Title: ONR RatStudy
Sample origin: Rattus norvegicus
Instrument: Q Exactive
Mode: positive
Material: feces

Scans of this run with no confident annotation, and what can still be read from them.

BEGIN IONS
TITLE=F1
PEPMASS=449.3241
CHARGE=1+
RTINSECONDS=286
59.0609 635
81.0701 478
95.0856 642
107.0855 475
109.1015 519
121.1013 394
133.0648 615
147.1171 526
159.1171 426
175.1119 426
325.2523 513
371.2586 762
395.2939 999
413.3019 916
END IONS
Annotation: Likely formula C27H44O5 ([M+H]+, ion C27H45O5+). Confidence 0.70.
Annotated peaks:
  81.0701 = C6H9+
  95.0856 = C7H11+
  107.0855 = C8H11+
  109.1015 = C8H13+
  121.1013 = C9H13+
  133.0648 = C9H9O+
  147.1171 = C11H15+
  159.1171 = C12H15+
  175.1119 = C12H15O+
  371.2586 = C24H35O3+ (loss of C3H10O2)
  395.2939 = C27H39O2+ (loss of 3 H2O)

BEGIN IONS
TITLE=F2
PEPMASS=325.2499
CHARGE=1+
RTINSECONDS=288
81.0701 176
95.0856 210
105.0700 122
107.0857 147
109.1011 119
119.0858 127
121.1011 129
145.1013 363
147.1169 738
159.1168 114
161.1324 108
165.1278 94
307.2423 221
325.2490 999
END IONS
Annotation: Tentative formulas, best first: C18H33N2O3+ 0.77; C21H34NaO+ 0.15. If right, neutral C18H32N2O3, [M+H]+. If C18H33N2O3+: fragment formulas: 165.1278 C11H17O+, 161.1324 C12H17+, 159.1168 C12H15+, 147.1169 C11H15+, 145.1013 C11H13+, 121.1011 C9H13+, 119.0858 C9H11+, 109.1011 C8H13+, 107.0857 C8H11+, 105.0700 C8H9+, 95.0856 C7H11+, 81.0701 C6H9+.

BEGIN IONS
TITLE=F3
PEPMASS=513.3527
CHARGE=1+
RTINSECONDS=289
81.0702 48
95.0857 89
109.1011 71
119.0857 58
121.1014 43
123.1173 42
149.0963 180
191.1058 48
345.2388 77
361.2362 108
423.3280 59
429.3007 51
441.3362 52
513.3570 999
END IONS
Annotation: Low-mass fragments fit 149.0963 C10H13O+, 123.1173 C9H15+, 121.1014 C9H13+, 119.0857 C9H11+, 109.1011 C8H13+, 95.0857 C7H11+, 81.0702 C6H9+.

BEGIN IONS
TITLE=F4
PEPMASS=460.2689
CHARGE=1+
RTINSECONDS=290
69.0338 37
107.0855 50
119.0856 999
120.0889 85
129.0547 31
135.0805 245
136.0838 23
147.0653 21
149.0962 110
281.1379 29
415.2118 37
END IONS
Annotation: Best ion formula, uncertain: C26H38NO6+. A better scan would help confirm this. Confidence 0.77.
Annotated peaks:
  107.0855 = C8H11+
  119.0856 = C9H11+
  135.0805 = C9H11O+
  149.0962 = C10H13O+

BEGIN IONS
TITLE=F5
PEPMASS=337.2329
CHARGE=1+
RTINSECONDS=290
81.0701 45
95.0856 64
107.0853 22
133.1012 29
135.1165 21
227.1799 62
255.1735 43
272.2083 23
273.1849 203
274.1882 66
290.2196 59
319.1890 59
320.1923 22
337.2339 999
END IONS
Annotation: Best ion formula, uncertain: C18H34NaO4+. Another ion of the same compound would help confirm this.

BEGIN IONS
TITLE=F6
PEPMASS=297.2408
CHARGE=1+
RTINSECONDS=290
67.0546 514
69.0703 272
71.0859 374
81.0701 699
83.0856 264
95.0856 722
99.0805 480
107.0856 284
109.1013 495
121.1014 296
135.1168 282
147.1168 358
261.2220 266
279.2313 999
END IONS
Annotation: Best ion formula, uncertain: C18H33O3+. A better scan would help confirm this. Confidence 0.89.
Annotated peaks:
  67.0546 = C5H7+
  69.0703 = C5H9+
  71.0859 = C5H11+
  81.0701 = C6H9+
  83.0856 = C6H11+
  95.0856 = C7H11+
  99.0805 = C6H11O+
  107.0856 = C8H11+
  109.1013 = C8H13+
  121.1014 = C9H13+
  135.1168 = C10H15+
  147.1168 = C11H15+
  261.2220 = C18H29O+ (loss of 2 H2O)
  279.2313 = C18H31O2+ (loss of H2O)

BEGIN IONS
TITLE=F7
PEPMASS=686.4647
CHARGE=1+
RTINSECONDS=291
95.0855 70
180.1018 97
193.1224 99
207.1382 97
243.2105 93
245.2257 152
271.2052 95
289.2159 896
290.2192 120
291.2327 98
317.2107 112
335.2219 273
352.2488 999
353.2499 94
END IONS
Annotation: Best ion formula, uncertain: C40H64NO8+. Another ion of the same compound would help confirm this. Confidence 0.60.
Annotated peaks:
  95.0855 = C7H11+
  180.1018 = C10H14NO2+
  193.1224 = C12H17O2+
  207.1382 = C13H19O2+
  243.2105 = C18H27+
  245.2257 = C18H29+
  271.2052 = C19H27O+
  289.2159 = C19H29O2+
  291.2327 = C19H31O2+
  317.2107 = C20H29O3+
  335.2219 = C20H31O4+
  352.2488 = C20H34NO4+

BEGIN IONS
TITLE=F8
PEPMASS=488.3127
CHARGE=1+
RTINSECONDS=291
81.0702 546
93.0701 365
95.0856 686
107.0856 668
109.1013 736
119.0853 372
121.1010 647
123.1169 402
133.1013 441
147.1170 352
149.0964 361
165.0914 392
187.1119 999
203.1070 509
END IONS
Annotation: Low-mass fragments fit 149.0964 C10H13O+, 147.1170 C11H15+, 133.1013 C10H13+, 123.1169 C9H15+, 121.1010 C9H13+, 119.0853 C9H11+, 109.1013 C8H13+, 107.0856 C8H11+, 95.0856 C7H11+, 93.0701 C7H9+, 81.0702 C6H9+. Tentative formulas, best first: C25H47NO6P+ 0.35.

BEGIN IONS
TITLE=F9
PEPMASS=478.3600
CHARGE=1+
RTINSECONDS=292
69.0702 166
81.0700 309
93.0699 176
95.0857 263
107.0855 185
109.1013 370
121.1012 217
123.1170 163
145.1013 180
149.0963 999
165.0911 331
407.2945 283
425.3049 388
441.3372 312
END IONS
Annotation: Low-mass fragments fit 145.1013 C11H13+, 123.1170 C9H15+, 121.1012 C9H13+, 109.1013 C8H13+, 107.0855 C8H11+, 95.0857 C7H11+, 93.0699 C7H9+, 81.0700 C6H9+, 69.0702 C5H9+.

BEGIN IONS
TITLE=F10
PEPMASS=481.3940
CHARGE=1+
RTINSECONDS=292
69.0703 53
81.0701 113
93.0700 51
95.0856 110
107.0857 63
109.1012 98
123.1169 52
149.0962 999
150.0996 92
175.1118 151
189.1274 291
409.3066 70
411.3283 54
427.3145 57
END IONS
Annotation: Low-mass fragments fit 123.1169 C9H15+, 109.1012 C8H13+, 107.0857 C8H11+, 95.0856 C7H11+, 93.0700 C7H9+, 81.0701 C6H9+, 69.0703 C5H9+.

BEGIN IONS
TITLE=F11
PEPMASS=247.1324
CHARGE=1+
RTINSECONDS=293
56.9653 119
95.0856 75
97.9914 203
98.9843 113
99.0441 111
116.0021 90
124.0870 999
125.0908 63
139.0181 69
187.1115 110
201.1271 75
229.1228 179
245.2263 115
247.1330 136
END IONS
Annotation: The ion is C15H19O3+. A better scan would help confirm this.

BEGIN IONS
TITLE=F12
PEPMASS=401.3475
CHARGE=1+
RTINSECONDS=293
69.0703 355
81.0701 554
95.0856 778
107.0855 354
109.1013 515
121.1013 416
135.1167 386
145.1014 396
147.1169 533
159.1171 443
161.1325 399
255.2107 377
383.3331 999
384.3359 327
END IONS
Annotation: Low-mass fragments fit 161.1325 C12H17+, 159.1171 C12H15+, 147.1169 C11H15+, 145.1014 C11H13+, 135.1167 C10H15+, 121.1013 C9H13+, 109.1013 C8H13+, 107.0855 C8H11+, 95.0856 C7H11+, 81.0701 C6H9+, 69.0703 C5H9+.

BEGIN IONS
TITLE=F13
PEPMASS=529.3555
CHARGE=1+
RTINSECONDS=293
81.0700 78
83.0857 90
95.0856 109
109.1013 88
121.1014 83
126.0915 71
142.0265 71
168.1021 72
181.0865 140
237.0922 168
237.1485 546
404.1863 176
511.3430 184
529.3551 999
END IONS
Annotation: Precursor loses H2O to 511.3430. Low-mass fragments fit 121.1014 C9H13+, 109.1013 C8H13+, 95.0856 C7H11+, 83.0857 C6H11+, 81.0700 C6H9+.

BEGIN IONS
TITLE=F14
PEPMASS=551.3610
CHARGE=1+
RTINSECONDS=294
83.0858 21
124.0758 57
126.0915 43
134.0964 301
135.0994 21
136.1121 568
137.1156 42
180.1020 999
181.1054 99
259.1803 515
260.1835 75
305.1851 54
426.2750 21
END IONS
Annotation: Low-mass fragments fit 136.1121 C9H14N+, 134.0964 C9H12N+.

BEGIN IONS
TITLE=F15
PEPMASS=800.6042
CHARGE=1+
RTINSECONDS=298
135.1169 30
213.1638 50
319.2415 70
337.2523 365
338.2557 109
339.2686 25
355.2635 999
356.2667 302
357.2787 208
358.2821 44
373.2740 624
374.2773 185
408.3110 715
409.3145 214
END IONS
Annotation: Best ion formula, uncertain: C48H82NO8+. Another ion of the same compound would help confirm this. Confidence 0.79.
Annotated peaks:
  213.1638 = C16H21+
  319.2415 = C24H31+
  337.2523 = C24H33O+
  355.2635 = C24H35O2+
  357.2787 = C24H37O2+
  373.2740 = C24H37O3+
  408.3110 = C24H42NO4+

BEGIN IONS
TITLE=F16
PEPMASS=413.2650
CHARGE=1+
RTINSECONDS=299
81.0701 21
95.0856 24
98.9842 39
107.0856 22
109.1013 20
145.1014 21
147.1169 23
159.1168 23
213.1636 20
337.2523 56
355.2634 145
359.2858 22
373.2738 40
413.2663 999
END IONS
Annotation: Likely formula C24H38O4 ([M+Na]+, ion C24H38NaO4+). Likely class: Steroids and steroid derivatives. Confidence 0.97.
Annotated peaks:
  81.0701 = C6H9+
  95.0856 = C7H11+
  107.0856 = C8H11+
  109.1013 = C8H13+
  145.1014 = C11H13+
  147.1169 = C11H15+
  159.1168 = C12H15+
  213.1636 = C16H21+
  355.2634 = C24H35O2+ (loss of H3NaO2)
  413.2663 = precursor
Ranked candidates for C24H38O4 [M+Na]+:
  Apocholic acid, CC(CCC(=O)O)C1CCC2=C3CCC4CC(O)CCC4(C)C3CC(O)C21C: 0.21
  3a,7k-chenodeoxy-cholic-acid, CC(CCC(=O)O)C1CCC2C3C(=O)CC4CC(O)CCC4(C)C3CCC12C: 0.19
  6beta-Hydroxy-3-oxo-5beta-cholan-24-oic Acid, CC(CCC(=O)O)C1CCC2C3CC(O)C4CC(=O)CCC4(C)C3CCC12C: 0.06
  3beta-Hydroxy-11-oxo-5beta-cholan-24-oic Acid, CC(CCC(=O)O)C1CCC2C3CCC4CC(O)CCC4(C)C3C(=O)CC12C: 0.06
  none of these: 0.48

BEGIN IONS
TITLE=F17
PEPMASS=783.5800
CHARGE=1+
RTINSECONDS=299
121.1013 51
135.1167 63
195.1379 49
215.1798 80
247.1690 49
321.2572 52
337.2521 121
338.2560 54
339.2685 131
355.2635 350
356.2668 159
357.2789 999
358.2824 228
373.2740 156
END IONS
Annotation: [M+H]+ of C48H78O8; a weak lead is CC(CCC(=O)O)C1CCC2C3C(O)CC4CC(OC(=O)CCC(C)C5CCC6C7C(O)CC8CC(O)CCC8(C)C7CC(O)C56C)CCC4(C)C3CCC12C or something close to it. Confidence 0.51.
Annotated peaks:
  121.1013 = C9H13+
  135.1167 = C10H15+
  195.1379 = C12H19O2+
  215.1798 = C16H23+
  247.1690 = C16H23O2+
  321.2572 = C24H33+
  337.2521 = C24H33O+
  339.2685 = C24H35O+
  355.2635 = C24H35O2+
  357.2789 = C24H37O2+
  373.2740 = C24H37O3+
Ranked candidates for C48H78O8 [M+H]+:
  CC(CCC(=O)O)C1CCC2C3C(O)CC4CC(OC(=O)CCC(C)C5CCC6C7C(O)CC8CC(O)CCC8(C)C7CC(O)C56C)CCC4(C)C3CCC12C: 0.38
  CC(CCC(=O)OC1CCC2(C)C(C1)CC(O)C1C2CC(O)C2(C)C(C(C)CCC(=O)O)CCC12)C1CCC2C3CCC4CC(O)CCC4(C)C3CC(O)C12C: 0.10
  CC(CCC(=O)OC1CCC2(C)C(C1)CC(O)C1C2CC(O)C2(C)C(C(C)CCC(=O)O)CCC12)C1CCC2C3C(O)CC4CC(O)CCC4(C)C3CCC12C: 0.07
  none of these: 0.45

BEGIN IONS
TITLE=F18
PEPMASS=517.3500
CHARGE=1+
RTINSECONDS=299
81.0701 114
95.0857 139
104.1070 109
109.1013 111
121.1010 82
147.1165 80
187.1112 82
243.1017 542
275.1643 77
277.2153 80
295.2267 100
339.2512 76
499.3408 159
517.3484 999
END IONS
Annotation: Best ion formula, uncertain: C29H50NaO6+. Confidence 0.59.
Annotated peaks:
  81.0701 = C6H9+
  95.0857 = C7H11+
  109.1013 = C8H13+
  121.1010 = C9H13+
  147.1165 = C11H15+
  187.1112 = C13H15O+
  243.1017 = C15H15O3+
  275.1643 = C17H23O3+
  295.2267 = C18H31O3+
  499.3408 = C29H48NaO5+ (loss of H2O)
  517.3484 = precursor

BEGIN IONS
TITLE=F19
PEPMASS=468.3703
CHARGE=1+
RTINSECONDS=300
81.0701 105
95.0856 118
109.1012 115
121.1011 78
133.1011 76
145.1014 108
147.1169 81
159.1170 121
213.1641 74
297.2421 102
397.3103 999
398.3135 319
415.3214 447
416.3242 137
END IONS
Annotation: Likely trihydroxycholestanoic acid, CC(CCCC(C)C1CCC2C3C(O)CC4CC(O)CCC4(C)C3CC(O)C12C)C(=O)O (C27H46O5, [M+NH4]+). Confidence 0.77.
Annotated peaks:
  81.0701 = C6H9+
  95.0856 = C7H11+
  109.1012 = C8H13+
  121.1011 = C9H13+
  133.1011 = C10H13+
  145.1014 = C11H13+
  147.1169 = C11H15+
  159.1170 = C12H15+
  213.1641 = C16H21+
  297.2421 = C18H33O3+
  397.3103 = C27H41O2+ (loss of H9NO3)
  415.3214 = C27H43O3+ (loss of 2 H2O + NH3)
Ranked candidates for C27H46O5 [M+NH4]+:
  trihydroxycholestanoic acid, CC(CCCC(C)C1CCC2C3C(O)CC4CC(O)CCC4(C)C3CC(O)C12C)C(=O)O: 0.77
  CC(CCCC(C)C1CC(O)C2C3C(O)CC4CC(O)CCC4(C)C3CCC12C)C(=O)O: 0.03
  none of these: 0.20

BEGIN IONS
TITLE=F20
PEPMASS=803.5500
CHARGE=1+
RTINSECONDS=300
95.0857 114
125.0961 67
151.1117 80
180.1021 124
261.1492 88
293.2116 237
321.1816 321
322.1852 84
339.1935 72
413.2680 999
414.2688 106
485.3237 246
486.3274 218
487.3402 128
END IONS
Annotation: Low-mass fragments fit 95.0857 C7H11+.

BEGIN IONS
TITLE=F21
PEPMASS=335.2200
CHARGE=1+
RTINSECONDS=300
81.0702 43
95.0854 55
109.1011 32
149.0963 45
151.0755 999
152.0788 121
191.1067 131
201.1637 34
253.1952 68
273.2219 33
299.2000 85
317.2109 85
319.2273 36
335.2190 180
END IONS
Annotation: Tentatively 7'-Carboxy-gamma-chromanol, Cc1c(O)cc2c(c1C)OC(C)(CCCC(C)CCC(=O)O)CC2 (C20H30O4, [M+H]+). Confidence 0.53.
Annotated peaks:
  81.0702 = C6H9+
  95.0854 = C7H11+
  149.0963 = C10H13O+
  151.0755 = C9H11O2+
  191.1067 = C12H15O2+
  253.1952 = C19H25+ (loss of CH6O4)
  299.2000 = C20H27O2+ (loss of 2 H2O)
  317.2109 = C20H29O3+ (loss of H2O)
  335.2190 = precursor
Ranked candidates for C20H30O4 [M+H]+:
  7'-Carboxy-gamma-chromanol, Cc1c(O)cc2c(c1C)OC(C)(CCCC(C)CCC(=O)O)CC2: 0.53
  CC(=O)C(C)CCCC(C)(O)CCC1=C(C)C(=O)C(C)=C(C)C1=O: 0.03
  none of these: 0.44

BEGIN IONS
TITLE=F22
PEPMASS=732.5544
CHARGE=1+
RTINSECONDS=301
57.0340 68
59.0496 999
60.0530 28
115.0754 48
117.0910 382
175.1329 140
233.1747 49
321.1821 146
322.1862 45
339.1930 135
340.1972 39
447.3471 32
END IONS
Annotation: Tentative formulas, best first: C40H79NO8P+ 0.84. If right, neutral C40H78NO8P, [M+H]+. If C40H79NO8P+: fragments: 339.1930 C15H32O6P+, 321.1821 C15H30O5P+, 233.1747 C12H25O4+, 175.1329 C9H19O3+, 117.0910 C6H13O2+, 115.0754 C6H11O2+, 59.0496 C3H7O+, 57.0340 C3H5O+.

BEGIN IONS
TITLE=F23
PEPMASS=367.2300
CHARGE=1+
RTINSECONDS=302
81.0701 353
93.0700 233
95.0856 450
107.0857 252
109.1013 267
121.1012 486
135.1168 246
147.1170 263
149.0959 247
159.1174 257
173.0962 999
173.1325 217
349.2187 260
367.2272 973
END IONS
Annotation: Precursor loses H2O to 349.2187. Tentative formulas, best first: C21H35O3S+ 0.58. If C21H35O3S+: peaks explained: 349.2187 C21H33O2S+, 173.1325 C13H17+, 173.0962 C12H13O+, 159.1174 C12H15+, 149.0959 C10H13O+, 147.1170 C11H15+, 135.1168 C10H15+, 121.1012 C9H13+, 109.1013 C8H13+, 107.0857 C8H11+, 95.0856 C7H11+, 93.0700 C7H9+, 81.0701 C6H9+.

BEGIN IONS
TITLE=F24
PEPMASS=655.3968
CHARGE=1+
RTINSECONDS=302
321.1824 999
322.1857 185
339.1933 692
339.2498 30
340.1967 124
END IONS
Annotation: Best ion formula, uncertain: C40H56NaO6+. Confidence 0.75.
Annotated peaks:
  321.1824 = C20H26NaO2+
  339.1933 = C20H28NaO3+

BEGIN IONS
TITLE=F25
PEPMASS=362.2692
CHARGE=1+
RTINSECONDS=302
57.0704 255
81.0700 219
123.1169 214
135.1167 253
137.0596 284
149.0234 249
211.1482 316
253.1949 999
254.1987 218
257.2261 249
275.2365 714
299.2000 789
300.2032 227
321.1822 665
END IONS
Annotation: Best ion formula, uncertain: C22H36NO3+. Confidence 0.59.
Annotated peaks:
  57.0704 = C4H9+
  81.0700 = C6H9+
  123.1169 = C9H15+
  135.1167 = C10H15+
  137.0596 = C8H9O2+
  149.0234 = C8H5O3+
  253.1949 = C19H25+
  257.2261 = C19H29+
  275.2365 = C19H31O+ (loss of C3H5NO2)
  299.2000 = C20H27O2+ (loss of C2H9NO)
Ranked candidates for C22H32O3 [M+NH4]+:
  7beta-ethoxycallitirisic acid, CCOC1CC2C(C)(C(=O)O)CCCC2(C)c2ccc(C(C)C)cc21: 0.11
  none of these: 0.89

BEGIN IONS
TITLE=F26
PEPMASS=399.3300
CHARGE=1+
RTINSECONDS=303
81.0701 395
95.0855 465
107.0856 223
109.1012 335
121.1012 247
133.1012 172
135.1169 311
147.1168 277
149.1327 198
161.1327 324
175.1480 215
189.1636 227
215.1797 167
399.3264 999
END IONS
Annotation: Low-mass fragments fit 161.1327 C12H17+, 149.1327 C11H17+, 147.1168 C11H15+, 135.1169 C10H15+, 133.1012 C10H13+, 121.1012 C9H13+, 109.1012 C8H13+, 107.0856 C8H11+, 95.0855 C7H11+, 81.0701 C6H9+.

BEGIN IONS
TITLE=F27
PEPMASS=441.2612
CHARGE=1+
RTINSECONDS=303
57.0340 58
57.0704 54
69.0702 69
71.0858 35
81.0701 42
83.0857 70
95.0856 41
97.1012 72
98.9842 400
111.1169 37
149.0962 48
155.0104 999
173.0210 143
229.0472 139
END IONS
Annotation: A weak lead: LPG O-14:1, C20H41O8P, [M+H]+. Confidence 0.63.
Annotated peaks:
  57.0340 = C3H5O+
  57.0704 = C4H9+
  69.0702 = C5H9+
  81.0701 = C6H9+
  83.0857 = C6H11+
  95.0856 = C7H11+
  97.1012 = C7H13+
  98.9842 = H4O4P+
  149.0962 = C10H13O+
  155.0104 = C3H8O5P+
  173.0210 = C3H10O6P+
  229.0472 = C6H14O7P+

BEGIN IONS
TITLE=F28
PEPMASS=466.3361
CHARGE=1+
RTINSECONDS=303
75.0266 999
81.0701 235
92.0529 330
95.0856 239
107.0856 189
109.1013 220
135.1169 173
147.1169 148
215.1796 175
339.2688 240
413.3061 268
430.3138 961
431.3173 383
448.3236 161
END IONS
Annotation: Likely formula C27H47NO3S ([M+H]+, ion C27H48NO3S+). Likely class: Steroids and steroid derivatives. Confidence 0.83.
Annotated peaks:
  75.0266 = C3H7S+
  81.0701 = C6H9+
  92.0529 = C3H10NS+
  95.0856 = C7H11+
  107.0856 = C8H11+
  109.1013 = C8H13+
  135.1169 = C10H15+
  147.1169 = C11H15+
  215.1796 = C16H23+
  339.2688 = C24H35O+
  430.3138 = C27H44NOS+ (loss of 2 H2O)
  448.3236 = C27H46NO2S+ (loss of H2O)
Ranked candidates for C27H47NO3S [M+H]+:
  CSCCNC(=O)CCC(C)C1CCC2C3CCC4CC(O)CCC4(C)C3CC(O)C12C: 0.16
  CSCCNC(=O)CCC(C)C1CCC2C3C(O)CC4CC(O)CCC4(C)C3CCC12C: 0.11
  CSCCNC(=O)CCC(C)C1CCC2C3CC(O)C4CC(O)CCC4(C)C3CCC12C (in silico): 0.03
  none of these: 0.70

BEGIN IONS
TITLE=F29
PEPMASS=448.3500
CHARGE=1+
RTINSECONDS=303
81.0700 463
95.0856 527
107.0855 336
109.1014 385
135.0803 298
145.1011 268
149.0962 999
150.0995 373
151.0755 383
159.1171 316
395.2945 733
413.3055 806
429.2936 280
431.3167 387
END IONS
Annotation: Low-mass fragments fit 159.1171 C12H15+, 145.1011 C11H13+, 109.1014 C8H13+, 107.0855 C8H11+, 95.0856 C7H11+, 81.0700 C6H9+.
